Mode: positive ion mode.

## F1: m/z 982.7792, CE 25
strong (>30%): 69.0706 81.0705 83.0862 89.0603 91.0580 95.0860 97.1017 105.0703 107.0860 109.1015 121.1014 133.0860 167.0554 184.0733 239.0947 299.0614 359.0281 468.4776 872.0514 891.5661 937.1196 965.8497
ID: Fragments with one fitting formula: 109.1015 C8H13+, 107.0860 C8H11+, 105.0703 C8H9+, 97.1017 C7H13+, 95.0860 C7H11+, 89.0603 C4H9O2+, 83.0862 C6H11+, 81.0705 C6H9+, 69.0706 C5H9+. Possible markers: 89.0603 (polyethylene glycol unit). No confident formula. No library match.

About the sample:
Species: Mus musculus
Acquired on: Thermo Q Exactive Plus Orbitrap
Time: 12 weeks
Material: liver
Treatment: vehicle (PBS)
Sample: sample source: Liver; chromatography: None (Direct infusion); condition: PBS
Data set: Investigation of Hepatic Lipid Alterations Following and Nanoplastic-Ingestion
